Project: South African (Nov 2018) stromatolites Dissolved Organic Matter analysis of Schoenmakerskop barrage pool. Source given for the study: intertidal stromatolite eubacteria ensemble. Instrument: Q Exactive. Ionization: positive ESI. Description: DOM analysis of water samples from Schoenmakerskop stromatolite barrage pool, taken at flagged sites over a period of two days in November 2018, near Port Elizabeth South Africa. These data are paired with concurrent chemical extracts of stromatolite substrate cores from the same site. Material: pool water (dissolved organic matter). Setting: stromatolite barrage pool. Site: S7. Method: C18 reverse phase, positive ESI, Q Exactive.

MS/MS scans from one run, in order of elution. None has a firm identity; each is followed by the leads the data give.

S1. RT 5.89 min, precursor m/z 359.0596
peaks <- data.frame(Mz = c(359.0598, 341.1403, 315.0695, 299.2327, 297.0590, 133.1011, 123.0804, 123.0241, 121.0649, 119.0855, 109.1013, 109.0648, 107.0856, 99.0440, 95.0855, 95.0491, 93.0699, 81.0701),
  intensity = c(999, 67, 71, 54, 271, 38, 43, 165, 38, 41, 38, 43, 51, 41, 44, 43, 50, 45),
  ion = c("precursor", NA, "C17H13ClFN2O+ loss of CO2", NA, "C17H11ClFN2+ loss of CH2O3", NA, NA, "C7H4FO+", "C8H9O+", NA, NA, "C7H9O+", NA, "C5H7O2+", NA, "C6H7O+", "C7H9+", "C6H9+"))
Call: Likely formula C18H12ClFN2O3 ([M+H]+, ion C18H13ClFN2O3+). A better scan would help confirm this.

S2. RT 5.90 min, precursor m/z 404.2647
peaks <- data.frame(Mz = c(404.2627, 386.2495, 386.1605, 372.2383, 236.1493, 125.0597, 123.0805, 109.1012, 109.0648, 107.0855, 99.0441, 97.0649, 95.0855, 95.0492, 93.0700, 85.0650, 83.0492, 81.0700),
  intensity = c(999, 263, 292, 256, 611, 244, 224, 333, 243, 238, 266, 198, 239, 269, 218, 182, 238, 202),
  ion = c("precursor", NA, NA, "C19H34NO6+ loss of CH4O", "C10H22NO5+", "C7H9O2+", NA, "C8H13+", "C7H9O+", "C8H11+", "C5H7O2+", "C6H9O+", "C7H11+", "C6H7O+", "C7H9+", "C5H9O+", "C5H7O+", "C6H9+"))
Call: Best ion formula, uncertain: C20H38NO7+.

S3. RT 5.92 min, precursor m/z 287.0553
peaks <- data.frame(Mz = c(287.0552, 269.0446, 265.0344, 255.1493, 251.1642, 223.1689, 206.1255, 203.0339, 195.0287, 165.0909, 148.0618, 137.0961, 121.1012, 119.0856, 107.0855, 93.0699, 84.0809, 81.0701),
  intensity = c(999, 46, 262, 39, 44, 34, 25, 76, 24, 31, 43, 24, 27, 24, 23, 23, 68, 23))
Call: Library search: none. No formula scored well. Losses from the precursor: H2O to 269.0446. Fragments with one fitting formula: 148.0618 C6H6N5+, 84.0809 C5H10N+, 81.0701 C6H9+. Possible markers: 84.0809 (lysine or pipecolate immonium).

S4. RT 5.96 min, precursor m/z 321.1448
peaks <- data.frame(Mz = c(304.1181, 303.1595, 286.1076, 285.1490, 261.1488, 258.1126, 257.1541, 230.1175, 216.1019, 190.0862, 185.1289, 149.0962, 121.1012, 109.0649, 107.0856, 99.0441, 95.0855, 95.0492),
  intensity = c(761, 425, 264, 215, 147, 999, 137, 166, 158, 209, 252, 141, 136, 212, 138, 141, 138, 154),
  ion = c("C16H18NO5+ loss of NH3", NA, "C16H16NO4+ loss of H2O + NH3", NA, NA, "C15H16NO3+ loss of CH5NO2", NA, "C14H16NO2+ loss of C2H5NO3", "C13H14NO2+", "C11H12NO2+", "C9H17N2O2+", "C10H13O+", NA, "C7H9O+", "C8H11+", "C5H7O2+", "C7H11+", "C6H7O+"))
Call: Likely formula C16H17NO5 ([M+NH4]+, ion C16H21N2O5+).

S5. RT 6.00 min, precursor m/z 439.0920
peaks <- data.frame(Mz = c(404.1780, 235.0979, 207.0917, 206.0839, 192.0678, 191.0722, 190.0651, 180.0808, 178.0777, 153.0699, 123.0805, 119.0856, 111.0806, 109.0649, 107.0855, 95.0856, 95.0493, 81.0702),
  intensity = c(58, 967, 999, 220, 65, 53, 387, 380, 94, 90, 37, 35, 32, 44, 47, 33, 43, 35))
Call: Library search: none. Formula candidates: C17H19N4O8S+ (94% of fragment height). The first would be C17H18N4O8S as [M+H]+. Under C17H19N4O8S+: fragments: 235.0979 C14H11N4+, 109.0649 C7H9O+, 107.0855 C8H11+, 95.0493 C6H7O+.

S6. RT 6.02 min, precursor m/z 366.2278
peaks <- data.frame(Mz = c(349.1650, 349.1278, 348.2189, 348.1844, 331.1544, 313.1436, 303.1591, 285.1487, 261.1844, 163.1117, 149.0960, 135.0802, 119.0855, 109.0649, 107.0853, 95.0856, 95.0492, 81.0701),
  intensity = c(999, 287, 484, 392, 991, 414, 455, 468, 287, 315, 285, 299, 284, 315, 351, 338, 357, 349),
  ion = c(NA, NA, NA, NA, NA, NA, "C18H23O4+ loss of C2H9NO", "C18H21O3+ loss of C2H11NO2", "C17H25O2+", "C11H15O+", "C10H13O+", NA, "C9H11+", "C7H9O+", "C8H11+", "C7H11+", "C6H7O+", "C6H9+"))
Call: Best ion formula, uncertain: C20H32NO5+.

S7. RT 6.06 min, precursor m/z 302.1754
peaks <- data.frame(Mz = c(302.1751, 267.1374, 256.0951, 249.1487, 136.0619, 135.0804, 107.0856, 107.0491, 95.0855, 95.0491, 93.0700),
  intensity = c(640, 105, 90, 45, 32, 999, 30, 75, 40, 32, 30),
  ion = c("precursor", "C18H19O2+ loss of H2O + NH3", NA, "C15H21O3+ loss of C3H3N", NA, NA, NA, "C7H7O+", NA, NA, NA))
Call: Likely formula C18H20O3 ([M+NH4]+, ion C18H24NO3+).

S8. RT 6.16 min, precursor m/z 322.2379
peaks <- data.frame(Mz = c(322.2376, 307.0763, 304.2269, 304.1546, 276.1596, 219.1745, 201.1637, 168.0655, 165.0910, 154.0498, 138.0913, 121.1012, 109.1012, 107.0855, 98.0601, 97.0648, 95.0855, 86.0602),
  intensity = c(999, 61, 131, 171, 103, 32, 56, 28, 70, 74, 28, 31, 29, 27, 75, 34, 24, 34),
  ion = c("precursor", NA, "C19H30NO2+ loss of H2O", NA, NA, "C15H23O+", "C15H21+", "C8H10NO3+", "C10H13O2+", "C7H8NO3+", "C8H12NO+", NA, "C8H13+", "C8H11+", "C5H8NO+", "C6H9O+", "C7H11+", "C4H8NO+"))
Call: Best ion formula, uncertain: C19H32NO3+.

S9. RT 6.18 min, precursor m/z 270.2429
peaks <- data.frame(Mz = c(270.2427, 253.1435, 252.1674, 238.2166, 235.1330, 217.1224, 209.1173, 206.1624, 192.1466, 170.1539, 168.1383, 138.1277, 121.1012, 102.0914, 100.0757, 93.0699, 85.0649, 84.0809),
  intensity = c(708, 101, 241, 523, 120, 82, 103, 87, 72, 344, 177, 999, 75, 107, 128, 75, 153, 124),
  ion = c("precursor", NA, NA, "C15H28NO+ loss of CH4O", NA, NA, NA, NA, NA, "C10H20NO+", "C10H18NO+", "C9H16N+", NA, "C5H12NO+", "C5H10NO+", "C7H9+", "C5H9O+", "C5H10N+"))
Call: Likely formula C16H31NO2 ([M+H]+, ion C16H32NO2+).

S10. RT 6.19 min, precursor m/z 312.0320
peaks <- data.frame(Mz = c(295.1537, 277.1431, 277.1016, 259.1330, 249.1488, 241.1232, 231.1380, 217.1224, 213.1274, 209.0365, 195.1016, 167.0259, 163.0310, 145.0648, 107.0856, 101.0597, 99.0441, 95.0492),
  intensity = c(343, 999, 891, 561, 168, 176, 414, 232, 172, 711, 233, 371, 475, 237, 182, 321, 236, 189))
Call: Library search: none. No formula scored well. Fragments with one fitting formula: 107.0856 C8H11+, 101.0597 C5H9O2+, 99.0441 C5H7O2+, 95.0492 C6H7O+.

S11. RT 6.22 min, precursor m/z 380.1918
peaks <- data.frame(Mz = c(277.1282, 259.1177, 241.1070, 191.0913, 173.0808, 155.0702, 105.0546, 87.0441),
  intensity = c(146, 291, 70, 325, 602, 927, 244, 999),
  ion = c("C12H21O7+", "C12H19O6+", NA, "C8H15O5+", "C8H13O4+", "C8H11O3+", "C4H9O3+", "C4H7O2+"))
Call: [M+NH4]+ of C16H26O9, probably CC(O)CC(=O)OC(C)CC(=O)OC(C)CC(=O)OC(C)CC(=O)O. Class: Carboxylic acids and derivatives.
Structure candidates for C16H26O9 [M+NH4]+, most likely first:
- CC(O)CC(=O)OC(C)CC(=O)OC(C)CC(=O)OC(C)CC(=O)O (0.71)
- something else (0.29)

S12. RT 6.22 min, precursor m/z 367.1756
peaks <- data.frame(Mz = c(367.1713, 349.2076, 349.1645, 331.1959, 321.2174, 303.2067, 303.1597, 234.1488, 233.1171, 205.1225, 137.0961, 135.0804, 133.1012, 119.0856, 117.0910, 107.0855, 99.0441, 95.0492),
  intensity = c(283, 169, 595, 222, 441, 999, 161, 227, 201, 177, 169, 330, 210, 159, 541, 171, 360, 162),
  ion = c("precursor", NA, "C19H25O6+ loss of H2O", NA, NA, NA, "C18H23O4+ loss of CH2O2 + H2O", NA, "C14H17O3+", "C13H17O2+", "C9H13O+", NA, NA, "C9H11+", "C6H13O2+", "C8H11+", "C5H7O2+", "C6H7O+"))
Call: Likely formula C19H26O7 ([M+H]+, ion C19H27O7+).

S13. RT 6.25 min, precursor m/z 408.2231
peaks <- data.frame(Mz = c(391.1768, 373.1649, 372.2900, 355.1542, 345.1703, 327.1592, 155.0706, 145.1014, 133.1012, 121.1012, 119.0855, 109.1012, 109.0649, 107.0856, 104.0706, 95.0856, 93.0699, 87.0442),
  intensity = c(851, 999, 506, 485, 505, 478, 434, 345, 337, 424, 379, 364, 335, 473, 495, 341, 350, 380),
  ion = c(NA, NA, NA, NA, NA, NA, "C8H11O3+", NA, NA, NA, "C9H11+", "C8H13+", "C7H9O+", "C8H11+", NA, "C7H11+", "C7H9+", "C4H7O2+"))
Call: The ion is C18H34NO9+. A better scan would help confirm this.

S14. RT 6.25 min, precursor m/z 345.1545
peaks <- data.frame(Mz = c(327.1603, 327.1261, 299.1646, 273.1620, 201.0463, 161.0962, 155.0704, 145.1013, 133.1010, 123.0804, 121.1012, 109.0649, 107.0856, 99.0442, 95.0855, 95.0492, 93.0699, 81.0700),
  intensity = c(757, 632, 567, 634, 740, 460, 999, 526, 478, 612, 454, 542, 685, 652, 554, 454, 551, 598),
  ion = c(NA, NA, NA, NA, NA, "C11H13O+", "C8H11O3+", NA, NA, NA, NA, "C7H9O+", "C8H11+", "C5H7O2+", "C7H11+", "C6H7O+", "C7H9+", "C6H9+"))
Call: Best ion formula, uncertain: C16H25O8+. This ion alone may not settle the call.

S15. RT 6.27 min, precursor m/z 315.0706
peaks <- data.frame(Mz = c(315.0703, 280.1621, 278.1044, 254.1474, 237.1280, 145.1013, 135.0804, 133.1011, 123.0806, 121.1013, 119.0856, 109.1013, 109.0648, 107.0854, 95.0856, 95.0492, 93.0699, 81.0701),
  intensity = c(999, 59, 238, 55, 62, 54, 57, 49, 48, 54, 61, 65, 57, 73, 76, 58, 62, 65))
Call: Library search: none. No formula scored well. Fragments with one fitting formula: 119.0856 C9H11+, 109.1013 C8H13+, 109.0648 C7H9O+, 107.0854 C8H11+, 95.0856 C7H11+, 95.0492 C6H7O+, 93.0699 C7H9+, 81.0701 C6H9+.

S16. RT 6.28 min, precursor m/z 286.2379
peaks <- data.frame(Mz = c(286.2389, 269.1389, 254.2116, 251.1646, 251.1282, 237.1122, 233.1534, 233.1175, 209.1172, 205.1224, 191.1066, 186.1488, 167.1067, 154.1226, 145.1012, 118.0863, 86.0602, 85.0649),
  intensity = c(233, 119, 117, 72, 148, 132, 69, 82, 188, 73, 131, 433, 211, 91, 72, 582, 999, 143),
  ion = c("precursor", NA, "C15H28NO2+ loss of CH4O", NA, NA, NA, NA, NA, NA, NA, NA, "C10H20NO2+", NA, "C9H16NO+", NA, "C5H12NO2+", "C4H8NO+", "C5H9O+"))
Call: Likely formula C16H31NO3 ([M+H]+, ion C16H32NO3+).

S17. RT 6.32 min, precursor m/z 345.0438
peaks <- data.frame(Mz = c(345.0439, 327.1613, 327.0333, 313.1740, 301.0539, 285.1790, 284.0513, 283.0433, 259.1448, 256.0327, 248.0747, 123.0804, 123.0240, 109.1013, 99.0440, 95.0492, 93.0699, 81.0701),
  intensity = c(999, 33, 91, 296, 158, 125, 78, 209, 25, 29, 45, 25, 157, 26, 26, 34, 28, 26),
  ion = c("precursor", NA, "C17H9ClFN2O2+ loss of H2O", NA, "C16H11ClFN2O+ loss of CO2", NA, "C16H10ClFN2+•", "C16H9ClFN2+ loss of CH2O3", NA, "C15H8ClFN+ loss of C2H3NO3", "C16H9FN2+•", NA, "C7H4FO+", NA, "C5H7O2+", "C6H7O+", NA, NA))
Call: Best ion formula, uncertain: C17H11ClFN2O3+. A better scan would help confirm this.

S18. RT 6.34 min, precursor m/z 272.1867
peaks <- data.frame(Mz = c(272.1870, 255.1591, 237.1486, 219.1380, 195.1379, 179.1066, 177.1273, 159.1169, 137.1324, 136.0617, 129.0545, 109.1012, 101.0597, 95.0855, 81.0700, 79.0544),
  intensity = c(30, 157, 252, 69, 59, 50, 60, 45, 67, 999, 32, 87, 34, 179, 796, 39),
  ion = c("precursor", NA, NA, NA, NA, NA, NA, "C12H15+", "C10H17+", "C5H6N5+", NA, "C8H13+", NA, "C7H11+", "C6H9+", NA))
Call: Best ion formula, uncertain: C15H22N5+.

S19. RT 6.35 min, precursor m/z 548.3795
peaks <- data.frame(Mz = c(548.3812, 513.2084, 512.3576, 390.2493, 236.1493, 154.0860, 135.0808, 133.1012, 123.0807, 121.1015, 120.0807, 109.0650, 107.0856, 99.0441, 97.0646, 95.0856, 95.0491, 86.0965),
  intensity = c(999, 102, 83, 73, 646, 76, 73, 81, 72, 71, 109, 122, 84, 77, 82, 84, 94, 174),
  ion = c("precursor", NA, "C28H50NO7+ loss of 2 H2O", "C19H36NO7+", "C10H22NO5+", "C8H12NO2+", NA, NA, NA, NA, "C8H10N+", "C7H9O+", "C8H11+", "C5H7O2+", "C6H9O+", "C7H11+", "C6H7O+", "C5H12N+"))
Call: Best ion formula, uncertain: C28H54NO9+.

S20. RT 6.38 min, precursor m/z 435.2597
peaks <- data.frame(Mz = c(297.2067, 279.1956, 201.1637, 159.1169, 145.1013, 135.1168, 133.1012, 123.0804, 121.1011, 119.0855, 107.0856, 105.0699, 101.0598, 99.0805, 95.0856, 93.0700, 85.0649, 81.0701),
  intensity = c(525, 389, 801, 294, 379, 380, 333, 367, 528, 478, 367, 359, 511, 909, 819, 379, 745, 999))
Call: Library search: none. No formula scored well. Fragments with one fitting formula: 159.1169 C12H15+, 135.1168 C10H15+, 119.0855 C9H11+, 107.0856 C8H11+, 105.0699 C8H9+, 101.0598 C5H9O2+, 99.0805 C6H11O+, 95.0856 C7H11+, 93.0700 C7H9+, 85.0649 C5H9O+, 81.0701 C6H9+.

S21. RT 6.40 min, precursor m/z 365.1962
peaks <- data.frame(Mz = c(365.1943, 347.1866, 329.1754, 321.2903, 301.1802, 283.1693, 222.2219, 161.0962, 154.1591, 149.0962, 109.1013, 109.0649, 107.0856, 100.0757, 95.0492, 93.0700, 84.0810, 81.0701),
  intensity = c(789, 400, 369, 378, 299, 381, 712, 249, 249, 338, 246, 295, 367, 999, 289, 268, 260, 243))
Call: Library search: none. No formula scored well. Losses from the precursor: H2O to 347.1866, 2 H2O to 329.1754, CH2O2 + H2O to 301.1802. Fragments with one fitting formula: 154.1591 C10H20N+, 149.0962 C10H13O+, 109.1013 C8H13+, 109.0649 C7H9O+, 107.0856 C8H11+, 100.0757 C5H10NO+, 95.0492 C6H7O+, 93.0700 C7H9+, 84.0810 C5H10N+, 81.0701 C6H9+. Possible markers: 84.0810 (lysine or pipecolate immonium).

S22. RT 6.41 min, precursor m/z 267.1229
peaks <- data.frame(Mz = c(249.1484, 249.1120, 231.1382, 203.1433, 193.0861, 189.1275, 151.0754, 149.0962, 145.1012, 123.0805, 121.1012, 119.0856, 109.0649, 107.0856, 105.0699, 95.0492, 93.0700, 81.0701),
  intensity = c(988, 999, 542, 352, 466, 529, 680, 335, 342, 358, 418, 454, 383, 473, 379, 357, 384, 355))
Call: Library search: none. No formula scored well. Losses from the precursor: H2O to 249.1120, C6H10O5 to 105.0699. Fragments with one fitting formula: 151.0754 C9H11O2+, 149.0962 C10H13O+, 119.0856 C9H11+, 109.0649 C7H9O+, 107.0856 C8H11+, 105.0699 C8H9+, 95.0492 C6H7O+, 93.0700 C7H9+, 81.0701 C6H9+.

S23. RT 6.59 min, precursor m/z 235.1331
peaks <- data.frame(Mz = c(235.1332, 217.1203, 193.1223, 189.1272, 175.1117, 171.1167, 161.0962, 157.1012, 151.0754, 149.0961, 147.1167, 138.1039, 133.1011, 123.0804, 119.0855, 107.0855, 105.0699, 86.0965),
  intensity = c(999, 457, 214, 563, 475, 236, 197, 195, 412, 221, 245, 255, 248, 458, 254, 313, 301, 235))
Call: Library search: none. No formula scored well. Losses from the precursor: C2H2O to 193.1223, CH2O2 to 189.1272, C2H4O2 to 175.1117, CH2O2 + H2O to 171.1167. Fragments with one fitting formula: 171.1167 C13H15+, 157.1012 C12H13+, 151.0754 C9H11O2+, 149.0961 C10H13O+, 147.1167 C11H15+, 119.0855 C9H11+, 107.0855 C8H11+, 105.0699 C8H9+, 86.0965 C5H12N+. Possible markers: 86.0965 (leucine or isoleucine immonium).

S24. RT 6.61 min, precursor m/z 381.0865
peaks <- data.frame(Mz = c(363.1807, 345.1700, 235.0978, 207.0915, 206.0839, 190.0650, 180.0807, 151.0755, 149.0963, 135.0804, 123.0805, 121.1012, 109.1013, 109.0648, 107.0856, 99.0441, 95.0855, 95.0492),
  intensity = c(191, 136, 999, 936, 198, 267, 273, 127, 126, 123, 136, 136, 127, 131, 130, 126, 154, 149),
  ion = c(NA, NA, "C14H11N4+", "C14H11N2+", "C14H10N2+•", "C14H8N+", "C13H10N+", NA, NA, NA, NA, NA, NA, "C7H9O+", NA, "C5H7O2+", NA, "C6H7O+"))
Call: Likely formula C18H13ClN6O2 ([M+H]+, ion C18H14ClN6O2+).
Structure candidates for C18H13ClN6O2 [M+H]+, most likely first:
- O=C(O)c1c(Cl)ncn1Cc1ccc(-c2ccccc2-c2nn[nH]n2)cc1 (0.17)
- O=c1[nH]c(=O)n(Cc2ccc(-c3ccccc3-c3nn[nH]n3)cc2)cc1Cl (in silico) (0.03)
- something else (0.80)

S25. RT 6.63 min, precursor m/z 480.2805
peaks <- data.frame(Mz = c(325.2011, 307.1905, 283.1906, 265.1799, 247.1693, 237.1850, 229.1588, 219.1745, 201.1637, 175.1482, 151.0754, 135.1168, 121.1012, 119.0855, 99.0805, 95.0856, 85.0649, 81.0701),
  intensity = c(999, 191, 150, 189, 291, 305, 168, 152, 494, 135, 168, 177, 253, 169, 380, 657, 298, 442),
  ion = c(NA, NA, "C16H27O4+", NA, "C16H23O2+", "C15H25O2+", "C16H21O+", "C15H23O+", "C15H21+", "C13H19+", "C9H11O2+", "C10H15+", NA, "C9H11+", "C6H11O+", "C7H11+", "C5H9O+", "C6H9+"))
Call: Likely formula C22H38O10 ([M+NH4]+, ion C22H42NO10+).
